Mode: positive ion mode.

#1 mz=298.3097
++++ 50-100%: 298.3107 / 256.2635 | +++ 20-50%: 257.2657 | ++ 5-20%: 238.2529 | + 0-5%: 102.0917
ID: C19H40NO+; most likely C19H39NO as [M+H]+. No structure assigned. Estimated probability 0.87. Eluted at 9.2 min.
Peak formulas, by exact mass: 298.3107 = C19H40NO+ precursor; 256.2635 = C16H34NO+; 238.2529 = C16H32N+; 102.0917 = C5H12NO+

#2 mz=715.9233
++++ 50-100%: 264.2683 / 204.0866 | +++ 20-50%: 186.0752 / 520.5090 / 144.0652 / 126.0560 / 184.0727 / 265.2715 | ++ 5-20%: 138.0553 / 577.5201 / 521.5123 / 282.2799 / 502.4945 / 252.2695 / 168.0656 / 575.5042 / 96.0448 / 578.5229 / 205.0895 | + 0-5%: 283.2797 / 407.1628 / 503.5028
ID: Fragments with one fitting formula: 168.0656 C8H10NO3+, 144.0652 C6H10NO3+, 138.0553 C7H8NO2+, 96.0448 C5H6NO+. Eluted at 9.3 min.

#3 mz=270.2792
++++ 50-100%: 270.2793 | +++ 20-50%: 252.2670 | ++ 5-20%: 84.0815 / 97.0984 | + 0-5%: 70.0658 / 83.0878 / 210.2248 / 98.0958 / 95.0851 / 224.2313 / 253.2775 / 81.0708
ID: Composition C17H36NO+; not identified further. This scan alone may not settle the call. Eluted at 9.5 min.

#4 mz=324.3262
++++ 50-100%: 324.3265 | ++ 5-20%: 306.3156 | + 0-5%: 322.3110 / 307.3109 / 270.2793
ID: C21H42NO+; most likely C21H41NO as [M+H]+. No structure assigned. Estimated probability 0.83. Eluted at 9.6 min.
Peak formulas, by exact mass: 324.3265 = C21H42NO+ precursor; 306.3156 = C21H40N+; 270.2793 = C17H36NO+

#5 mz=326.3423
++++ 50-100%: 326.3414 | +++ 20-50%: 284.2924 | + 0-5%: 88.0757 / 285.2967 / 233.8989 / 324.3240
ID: C21H44NO+; most likely C21H43NO as [M+H]+. No structure assigned. Eluted at 9.7 min.

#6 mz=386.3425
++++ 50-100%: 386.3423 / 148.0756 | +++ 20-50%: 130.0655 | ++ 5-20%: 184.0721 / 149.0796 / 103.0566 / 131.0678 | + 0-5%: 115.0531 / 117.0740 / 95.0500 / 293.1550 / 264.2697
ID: Candidate ion formulas, none certain: C26H44NO+, score 0.84. If right, neutral C26H43NO, [M+H]+. Under C26H44NO+: peaks explained: 264.2697 C18H34N+, 148.0756 C9H10NO+, 130.0655 C9H8N+, 95.0500 C6H7O+. Eluted at 9.9 min.

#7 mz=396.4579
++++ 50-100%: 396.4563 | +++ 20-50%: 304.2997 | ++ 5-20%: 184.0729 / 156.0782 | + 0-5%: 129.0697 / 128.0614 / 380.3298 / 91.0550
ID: Fragments with one fitting formula: 129.0697 C10H9+, 91.0550 C7H7+. Eluted at 9.9 min.

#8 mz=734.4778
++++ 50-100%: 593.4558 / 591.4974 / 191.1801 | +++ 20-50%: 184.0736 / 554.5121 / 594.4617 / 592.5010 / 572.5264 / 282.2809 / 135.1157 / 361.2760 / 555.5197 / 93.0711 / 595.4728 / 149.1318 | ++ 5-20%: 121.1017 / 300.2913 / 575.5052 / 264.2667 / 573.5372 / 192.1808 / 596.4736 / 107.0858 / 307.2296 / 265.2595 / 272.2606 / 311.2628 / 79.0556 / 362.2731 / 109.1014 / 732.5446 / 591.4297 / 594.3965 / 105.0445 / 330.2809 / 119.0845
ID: Best ion formula, uncertain: C41H69NO8P+. Class: Glycerophospholipids. Estimated probability 0.89. Eluted at 9.9 min.
Peak formulas, by exact mass: 595.4728 = C39H63O4+; 591.4974 = C37H67O5+; 575.5052 = C37H67O4+; 330.2809 = C22H36NO+; 300.2913 = C18H38NO2+; 191.1801 = C14H23+; 184.0736 = C5H15NO4P+; 149.1318 = C11H17+; 121.1017 = C9H13+; 109.1014 = C8H13+; 107.0858 = C8H11+

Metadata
Source given for the study: food metagenome
Mass spectrometer: maXis
Preparation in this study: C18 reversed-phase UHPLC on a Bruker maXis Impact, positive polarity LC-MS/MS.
Method: maXis Impact C18 RP-UHPLC positive mode
Material: eggs benedict, egg yolk
Setting: food
Study: GFOP CMI workshop test data
Keywords: CMI workshop
Repository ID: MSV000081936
